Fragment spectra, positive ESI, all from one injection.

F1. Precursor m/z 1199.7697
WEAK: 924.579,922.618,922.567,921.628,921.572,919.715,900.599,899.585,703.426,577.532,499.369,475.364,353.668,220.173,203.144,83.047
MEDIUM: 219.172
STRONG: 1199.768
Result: [M+Na]+ of C73H108O12, probably Antioxidant 1010, CC(C)(C)c1cc(CCC(=O)OCC(COC(=O)CCc2cc(C(C)(C)C)c(O)c(C(C)(C)C)c2)(COC(=O)CCc2cc(C(C)(C)C)c(O)c(C(C)(C)C)c2)COC(=O)CCc2cc(C(C)(C)C)c(O)c(C(C)(C)C)c2)cc(C(C)(C)C)c1O. Class: Carboxylic acids and derivatives. A better scan would help confirm this. Confidence 0.86. Eluted at 3.4 min.
Ranked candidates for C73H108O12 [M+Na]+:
- Antioxidant 1010, CC(C)(C)c1cc(CCC(=O)OCC(COC(=O)CCc2cc(C(C)(C)C)c(O)c(C(C)(C)C)c2)(COC(=O)CCc2cc(C(C)(C)C)c(O)c(C(C)(C)C)c2)COC(=O)CCc2cc(C(C)(C)C)c(O)c(C(C)(C)C)c2)cc(C(C)(C)C)c1O: 0.86
- none of these: 0.14
Peak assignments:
- 1199.768: C73H108NaO12+ precursor
- 703.426: C45H60NaO5+
- 499.369: C30H52NaO4+
- 475.364: C26H51O7+
- 203.144: C14H19O+
- 83.047: C3H8NaO+

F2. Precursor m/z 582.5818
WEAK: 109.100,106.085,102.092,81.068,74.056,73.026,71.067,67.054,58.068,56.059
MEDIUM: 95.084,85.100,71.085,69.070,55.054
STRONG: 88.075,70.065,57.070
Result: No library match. Candidate ion formulas, none certain: C37H76NO3+ (82% of fragment height). The first would be C37H75NO3 as [M+H]+. Under C37H76NO3+: assigned ions: 109.100 C8H13+, 102.092 C5H12NO+, 95.084 C7H11+, 88.075 C4H10NO+, 85.100 C6H13+, 81.068 C6H9+, 71.085 C5H11+, 70.065 C4H8N+, 69.070 C5H9+, 67.054 C5H7+, 57.070 C4H9+, 55.054 C4H7+. Eluted at 2.5 min.

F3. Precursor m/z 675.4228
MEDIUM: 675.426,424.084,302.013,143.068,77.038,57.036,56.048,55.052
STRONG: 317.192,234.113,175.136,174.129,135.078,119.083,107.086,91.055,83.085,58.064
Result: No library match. No formula scored well. Low-mass fragments fit 107.086 C8H11+, 83.085 C6H11+, 58.064 C3H8N+, 56.048 C3H6N+, 55.052 C4H7+. Eluted at 3.1 min.

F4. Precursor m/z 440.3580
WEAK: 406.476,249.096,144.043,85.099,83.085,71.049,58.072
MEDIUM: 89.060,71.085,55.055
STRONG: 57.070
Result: Ion C22H50NO7+, likely [M+NH4]+ of C22H46O7; structure open. Confidence 0.84. Eluted at 2.3 min.
Ranked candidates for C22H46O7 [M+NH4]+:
- CCCCCCCCCCOCCOCCOCCOCCOCCOCCO: 0.50
- none of these: 0.50
Peak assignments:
- 89.060: C4H9O2+
- 83.085: C6H11+
- 71.085: C5H11+
- 71.049: C4H7O+
- 57.070: C4H9+
- 55.055: C4H7+

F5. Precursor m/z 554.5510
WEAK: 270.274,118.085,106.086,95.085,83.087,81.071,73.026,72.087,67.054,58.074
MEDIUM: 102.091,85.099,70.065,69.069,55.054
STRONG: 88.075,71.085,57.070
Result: Best ion formula, uncertain: C35H72NO3+. Confidence 0.88. Eluted at 3.3 min.
Peak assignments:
- 81.071: C6H9+
- 71.085: C5H11+
- 69.069: C5H9+
- 67.054: C5H7+
- 57.070: C4H9+
- 55.054: C4H7+

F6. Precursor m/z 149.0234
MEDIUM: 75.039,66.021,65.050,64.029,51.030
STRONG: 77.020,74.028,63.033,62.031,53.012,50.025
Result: Best ion formula, uncertain: C8H5O3+. Some main peaks are unassigned, so the spectrum may be mixed. Eluted at 2.5 min.

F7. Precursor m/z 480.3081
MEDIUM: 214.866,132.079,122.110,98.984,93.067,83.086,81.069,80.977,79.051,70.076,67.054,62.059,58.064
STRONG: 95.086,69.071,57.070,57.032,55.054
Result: Probably LPE 18:1, C23H46NO7P, as [M+H]+. Confidence 0.78. Eluted at 2.3 min.
Peak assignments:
- 132.079: C9H10N+
- 98.984: H4O4P+
- 95.086: C7H11+
- 83.086: C6H11+
- 81.069: C6H9+
- 69.071: C5H9+
- 67.054: C5H7+
- 62.059: C2H8NO+
- 58.064: C3H8N+
- 57.070: C4H9+
- 57.032: C3H5O+
- 55.054: C4H7+

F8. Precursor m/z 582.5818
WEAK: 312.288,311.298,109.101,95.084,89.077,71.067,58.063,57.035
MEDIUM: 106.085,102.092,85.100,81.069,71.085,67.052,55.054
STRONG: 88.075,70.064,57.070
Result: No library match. Candidate ion formulas, none certain: C37H76NO3+ (79% of fragment height). The first would be C37H75NO3 as [M+H]+. Under C37H76NO3+: fragment formulas: 312.288 C19H38NO2+, 109.101 C8H13+, 106.085 C4H12NO2+, 102.092 C5H12NO+, 95.084 C7H11+, 88.075 C4H10NO+, 85.100 C6H13+, 81.069 C6H9+, 71.085 C5H11+, 70.064 C4H8N+, 57.070 C4H9+, 55.054 C4H7+. Eluted at 3.1 min.

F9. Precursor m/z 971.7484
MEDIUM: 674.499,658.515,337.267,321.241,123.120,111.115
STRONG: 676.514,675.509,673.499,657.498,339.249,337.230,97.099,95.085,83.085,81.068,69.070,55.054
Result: Best ion formula, uncertain: C57H104NaO10+. Eluted at 3.4 min.
Peak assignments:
- 337.267: C19H38NaO3+
- 111.115: C8H15+
- 95.085: C7H11+
- 83.085: C6H11+
- 69.070: C5H9+
- 55.054: C4H7+

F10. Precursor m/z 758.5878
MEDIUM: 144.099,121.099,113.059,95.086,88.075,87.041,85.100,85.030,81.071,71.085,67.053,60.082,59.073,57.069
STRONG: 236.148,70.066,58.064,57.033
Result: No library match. No formula scored well. Low-mass fragments fit 95.086 C7H11+, 88.075 C4H10NO+, 85.100 C6H13+, 85.030 C4H5O2+, 71.085 C5H11+, 70.066 C4H8N+, 60.082 C3H10N+, 58.064 C3H8N+, 57.069 C4H9+, 57.033 C3H5O+. Commonly read as 85.030 (the acylcarnitine marker), 70.066 (proline immonium), though other structures fit. Eluted at 3.5 min.

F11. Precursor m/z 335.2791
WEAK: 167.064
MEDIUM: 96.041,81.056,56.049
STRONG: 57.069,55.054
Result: Ion C18H39O5+, likely [M+H]+ of C18H38O5; structure open. Class: Organooxygen compounds. A better scan would help confirm this. Confidence 0.92. Eluted at 2.4 min.
Ranked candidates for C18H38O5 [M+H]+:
- 2-[2-[2-(2-decoxyethoxy)ethoxy]ethoxy]ethanol, CCCCCCCCCCOCCOCCOCCOCCO: 0.42
- 2-[2-[2-[2-(3-methylnonoxy)ethoxy]ethoxy]ethoxy]ethanol, CCCCCCC(C)CCOCCOCCOCCOCCO: 0.05
- none of these: 0.53
Peak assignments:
- 57.069: C4H9+
- 55.054: C4H7+

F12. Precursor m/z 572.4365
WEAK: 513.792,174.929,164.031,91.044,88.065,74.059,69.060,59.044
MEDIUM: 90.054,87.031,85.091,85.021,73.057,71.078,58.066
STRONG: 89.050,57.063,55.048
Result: Best ion formula, uncertain: C28H62NO10+. A better scan would help confirm this. Some main peaks are unassigned, so the spectrum may be mixed. Eluted at 2.3 min.

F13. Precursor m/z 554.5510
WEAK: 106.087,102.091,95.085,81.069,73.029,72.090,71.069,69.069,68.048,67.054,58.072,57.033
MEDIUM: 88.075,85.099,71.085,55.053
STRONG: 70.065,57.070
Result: Best ion formula, uncertain: C35H72NO3+. Confidence 0.88. Eluted at 2.8 min.
Peak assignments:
- 95.085: C7H11+
- 85.099: C6H13+
- 73.029: C3H5O2+
- 71.085: C5H11+
- 69.069: C5H9+
- 67.054: C5H7+
- 57.070: C4H9+
- 55.053: C4H7+

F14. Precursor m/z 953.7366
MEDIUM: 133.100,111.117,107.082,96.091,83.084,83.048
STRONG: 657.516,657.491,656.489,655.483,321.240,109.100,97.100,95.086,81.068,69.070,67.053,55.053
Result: Best ion formula, uncertain: C57H102NaO9+. Another ion of the same compound would help confirm this. Confidence 0.82. Eluted at 3.5 min.
Peak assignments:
- 655.483: C39H68NaO6+
- 133.100: C10H13+
- 111.117: C8H15+
- 97.100: C7H13+
- 95.086: C7H11+
- 83.084: C6H11+
- 69.070: C5H9+
- 67.053: C5H7+
- 55.053: C4H7+

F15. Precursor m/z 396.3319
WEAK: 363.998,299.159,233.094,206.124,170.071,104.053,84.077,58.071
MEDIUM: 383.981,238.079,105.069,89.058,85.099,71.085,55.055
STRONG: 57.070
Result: Best ion formula, uncertain: C20H46NO6+. Confidence 0.68. Eluted at 2.3 min.
Ranked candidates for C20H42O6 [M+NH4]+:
- 2-[2-[2-[2-(2-decoxyethoxy)ethoxy]ethoxy]ethoxy]ethanol, CCCCCCCCCCOCCOCCOCCOCCOCCO: 0.16
- CCCCC(CC)CCCOCCOCCOCCOCCOCCO: 0.06
- CCCCCCC(C)CCOCCOCCOCCOCCOCCO: 0.04
- none of these: 0.74
Peak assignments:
- 105.069: C8H9+
- 89.058: C4H9O2+
- 71.085: C5H11+
- 57.070: C4H9+
- 55.055: C4H7+

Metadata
Organism or sample type: Antarctic bacteria
Mass spectrometer: Agilent QTOF
Treatment: lipopolysaccharide (LPS)
Medium: M2
Study: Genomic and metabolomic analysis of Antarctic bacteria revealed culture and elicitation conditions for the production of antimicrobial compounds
Keywords: Metabolome, Antarctic, Bacteria
Repository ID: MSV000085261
